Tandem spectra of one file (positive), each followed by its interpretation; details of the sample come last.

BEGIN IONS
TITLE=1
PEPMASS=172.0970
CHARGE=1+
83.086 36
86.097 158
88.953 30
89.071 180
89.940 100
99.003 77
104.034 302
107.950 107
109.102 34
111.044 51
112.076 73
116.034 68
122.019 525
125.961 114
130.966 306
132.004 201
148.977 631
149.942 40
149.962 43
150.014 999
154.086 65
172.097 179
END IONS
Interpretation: C8H14NO3+; most likely C8H13NO3 as [M+H]+. No structure assigned. Some main peaks are unassigned, so the spectrum may be mixed. It comes off at 1.9 min.

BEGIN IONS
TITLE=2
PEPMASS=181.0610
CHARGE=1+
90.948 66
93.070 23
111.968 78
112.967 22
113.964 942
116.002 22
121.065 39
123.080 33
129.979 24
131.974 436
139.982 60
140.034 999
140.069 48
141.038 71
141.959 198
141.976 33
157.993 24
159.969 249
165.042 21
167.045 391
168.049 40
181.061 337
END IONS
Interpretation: The ion is C8H9N2O3+. Some main peaks are unassigned, so the spectrum may be mixed. It comes off at 1.8 min.

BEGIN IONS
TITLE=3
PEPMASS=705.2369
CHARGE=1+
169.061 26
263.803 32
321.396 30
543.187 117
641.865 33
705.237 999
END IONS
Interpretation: Ion formula probably C32H42NaO16+. It comes off at 2.1 min.

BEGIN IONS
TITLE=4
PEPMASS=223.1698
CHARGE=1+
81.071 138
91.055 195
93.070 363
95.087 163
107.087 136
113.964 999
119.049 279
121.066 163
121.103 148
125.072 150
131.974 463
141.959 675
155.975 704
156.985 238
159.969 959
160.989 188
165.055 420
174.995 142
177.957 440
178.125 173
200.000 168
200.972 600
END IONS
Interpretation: Ion formula probably C14H23O2+. Some main peaks are unassigned, so the spectrum may be mixed. It comes off at 3.9 min.

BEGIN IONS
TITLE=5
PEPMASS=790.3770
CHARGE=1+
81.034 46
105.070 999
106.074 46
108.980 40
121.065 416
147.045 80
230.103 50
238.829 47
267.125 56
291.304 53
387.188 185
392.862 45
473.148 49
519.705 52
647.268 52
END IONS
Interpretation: Ion formula probably C44H56NO12+. This ion alone may not settle the call. It comes off at 4.4 min.
Fragment ions: 387.188: C15H31O11+ | 291.304: C21H39+ | 230.103: C10H16NO5+ | 121.065: C8H9O+ | 105.070: C8H9+ | 81.034: C5H5O+

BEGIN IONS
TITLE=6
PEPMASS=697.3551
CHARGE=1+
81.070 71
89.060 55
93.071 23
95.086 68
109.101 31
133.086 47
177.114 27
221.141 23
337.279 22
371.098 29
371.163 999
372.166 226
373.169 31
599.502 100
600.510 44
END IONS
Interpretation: Candidate ion formulas, none certain: C34H53N2O13+, score 0.10. By mass alone: 95.086 C7H11+, 89.060 C4H9O2+, 81.070 C6H9+. It comes off at 5.1 min.

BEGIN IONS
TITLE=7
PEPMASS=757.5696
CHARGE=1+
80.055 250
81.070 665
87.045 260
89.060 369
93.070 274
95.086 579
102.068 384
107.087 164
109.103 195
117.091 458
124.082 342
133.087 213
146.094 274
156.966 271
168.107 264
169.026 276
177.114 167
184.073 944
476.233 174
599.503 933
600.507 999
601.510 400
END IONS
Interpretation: By mass alone: 117.091 C6H13O2+, 95.086 C7H11+, 93.070 C7H9+, 89.060 C4H9O2+, 81.070 C6H9+. Commonly read as 89.060 (polyethylene glycol unit), though other structures fit. It comes off at 6.7 min.

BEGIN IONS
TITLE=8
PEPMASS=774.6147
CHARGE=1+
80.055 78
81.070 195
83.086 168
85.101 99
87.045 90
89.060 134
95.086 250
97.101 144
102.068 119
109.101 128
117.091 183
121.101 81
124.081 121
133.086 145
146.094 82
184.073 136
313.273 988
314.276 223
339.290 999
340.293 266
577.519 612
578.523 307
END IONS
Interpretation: By mass alone: 133.086 C6H13O3+, 121.101 C9H13+, 117.091 C6H13O2+, 109.101 C8H13+, 97.101 C7H13+, 95.086 C7H11+, 89.060 C4H9O2+, 87.045 C4H7O2+, 85.101 C6H13+, 83.086 C6H11+, 81.070 C6H9+. It comes off at 6.0 min.

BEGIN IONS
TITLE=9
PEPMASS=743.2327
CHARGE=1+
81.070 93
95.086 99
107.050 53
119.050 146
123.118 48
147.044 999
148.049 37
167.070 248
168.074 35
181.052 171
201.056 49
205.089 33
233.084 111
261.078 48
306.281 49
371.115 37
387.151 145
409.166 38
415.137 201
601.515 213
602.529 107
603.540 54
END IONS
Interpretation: By mass alone: 107.050 C7H7O+, 95.086 C7H11+, 81.070 C6H9+. It comes off at 4.4 min.

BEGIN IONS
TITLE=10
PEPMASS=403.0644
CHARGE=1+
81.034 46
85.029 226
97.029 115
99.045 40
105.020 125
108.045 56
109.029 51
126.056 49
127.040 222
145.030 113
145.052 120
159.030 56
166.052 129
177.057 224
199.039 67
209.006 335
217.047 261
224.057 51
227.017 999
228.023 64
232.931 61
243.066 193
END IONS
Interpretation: By mass alone: 109.029 C6H5O2+, 108.045 C6H6NO+, 97.029 C5H5O2+, 85.029 C4H5O2+. It comes off at 2.6 min.

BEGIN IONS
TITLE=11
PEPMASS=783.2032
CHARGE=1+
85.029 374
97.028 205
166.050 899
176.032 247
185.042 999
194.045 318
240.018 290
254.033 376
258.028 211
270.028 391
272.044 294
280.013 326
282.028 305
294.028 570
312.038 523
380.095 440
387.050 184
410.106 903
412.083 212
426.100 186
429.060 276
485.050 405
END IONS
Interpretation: By mass alone: 97.028 C5H5O2+, 85.029 C4H5O2+. It comes off at 2.0 min.

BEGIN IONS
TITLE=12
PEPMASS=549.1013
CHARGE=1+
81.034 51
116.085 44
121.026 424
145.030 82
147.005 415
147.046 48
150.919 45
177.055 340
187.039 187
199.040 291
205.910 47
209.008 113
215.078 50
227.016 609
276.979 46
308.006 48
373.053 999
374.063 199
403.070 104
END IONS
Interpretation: C26H22NaO12+; most likely C26H22O12 as [M+Na]+. No structure assigned. It comes off at 3.3 min.
Fragment ions: 373.053: C16H14NaO9+ | 276.979: C6H6NaO11+ | 227.016: C7H8NaO7+ | 209.008: C9H5O6+ | 199.040: C12H7O3+ | 187.039: C11H7O3+ | 177.055: C10H9O3+ | 147.005: C6H4NaO3+ | 121.026: C5H6NaO2+ | 81.034: C5H5O+

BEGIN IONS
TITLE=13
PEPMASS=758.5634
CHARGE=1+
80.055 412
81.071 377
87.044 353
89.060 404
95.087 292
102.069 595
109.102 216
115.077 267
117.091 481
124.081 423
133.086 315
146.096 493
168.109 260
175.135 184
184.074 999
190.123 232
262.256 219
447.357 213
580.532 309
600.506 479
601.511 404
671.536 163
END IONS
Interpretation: By mass alone: 146.096 C10H12N+, 133.086 C6H13O3+, 89.060 C4H9O2+, 87.044 C4H7O2+. Commonly read as 133.086 (polyethylene glycol unit), 89.060 (polyethylene glycol unit), though other structures fit. It comes off at 6.6 min.

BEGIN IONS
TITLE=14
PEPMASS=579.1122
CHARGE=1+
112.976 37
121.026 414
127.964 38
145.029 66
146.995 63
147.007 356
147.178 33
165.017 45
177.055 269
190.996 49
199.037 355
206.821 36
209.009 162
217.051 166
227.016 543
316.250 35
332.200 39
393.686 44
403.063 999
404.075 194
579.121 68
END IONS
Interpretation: Ion formula probably C27H24NaO13+. It comes off at 3.3 min.
Fragment ions: 404.075: C19H16O10+• | 403.063: C17H16NaO10+ | 227.016: C7H8NaO7+ | 209.009: C9H5O6+ | 199.037: C10H8NaO3+ | 190.996: C7H4NaO5+ | 177.055: C10H9O3+ | 145.029: C9H5O2+ | 121.026: C5H6NaO2+

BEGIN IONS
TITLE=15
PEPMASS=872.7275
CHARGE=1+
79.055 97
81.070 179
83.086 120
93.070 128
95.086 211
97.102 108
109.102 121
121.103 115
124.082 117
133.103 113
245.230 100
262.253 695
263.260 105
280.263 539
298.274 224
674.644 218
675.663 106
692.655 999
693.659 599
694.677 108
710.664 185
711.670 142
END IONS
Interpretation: By mass alone: 95.086 C7H11+, 93.070 C7H9+, 83.086 C6H11+, 81.070 C6H9+, 79.055 C6H7+. It comes off at 5.9 min.

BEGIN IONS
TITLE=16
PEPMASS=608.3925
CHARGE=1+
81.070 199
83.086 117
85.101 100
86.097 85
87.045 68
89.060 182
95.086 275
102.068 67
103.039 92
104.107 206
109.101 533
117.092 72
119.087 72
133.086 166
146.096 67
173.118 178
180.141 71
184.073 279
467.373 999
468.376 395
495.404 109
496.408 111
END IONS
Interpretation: Ion formula probably C30H59NO9P+. Class: Glycerophospholipids. It comes off at 5.5 min.
Fragment ions: 467.373: C28H51O5+ | 184.073: C5H15NO4P+ | 173.118: C9H17O3+ | 146.096: C10H12N+ | 133.086: C6H13O3+ | 109.101: C8H13+ | 104.107: C5H14NO+ | 103.039: C4H7O3+ | 95.086: C7H11+ | 89.060: C4H9O2+ | 87.045: C4H7O2+ | 86.097: C5H12N+ | 85.101: C6H13+ | 83.086: C6H11+ | 81.070: C6H9+

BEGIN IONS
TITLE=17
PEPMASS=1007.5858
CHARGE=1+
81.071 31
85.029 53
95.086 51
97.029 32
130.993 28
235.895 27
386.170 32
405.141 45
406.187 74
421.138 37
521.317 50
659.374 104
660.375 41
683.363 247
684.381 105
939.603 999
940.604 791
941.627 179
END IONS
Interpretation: By mass alone: 95.086 C7H11+, 85.029 C4H5O2+. It comes off at 6.9 min.

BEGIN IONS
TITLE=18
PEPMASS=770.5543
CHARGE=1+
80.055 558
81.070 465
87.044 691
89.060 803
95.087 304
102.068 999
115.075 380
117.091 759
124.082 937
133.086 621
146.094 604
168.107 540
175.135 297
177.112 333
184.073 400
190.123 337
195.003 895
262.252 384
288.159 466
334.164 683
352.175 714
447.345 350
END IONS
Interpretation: By mass alone: 133.086 C6H13O3+, 89.060 C4H9O2+, 87.044 C4H7O2+, 81.070 C6H9+. Commonly read as 133.086 (polyethylene glycol unit), 89.060 (polyethylene glycol unit), though other structures fit. It comes off at 6.1 min.

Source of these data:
Organism or sample type: Zea mays with Bacillus subtilis
Mass spectrometer: Q-Exactive
Preparation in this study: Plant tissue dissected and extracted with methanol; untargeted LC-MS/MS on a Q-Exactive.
Study design: Corn tissue was incubated with Bacillus subtilis and compared with untreated control corn. Plant tissues were dissected and extracted with methanol for untargeted LC-MS/MS profiling, with samples arranged in multi-well plates.
Extract: methanol
Treatment: Bacillus subtilis inoculation
Material: corn plant tissue
Dataset: Corn-Bacillus Interaction V
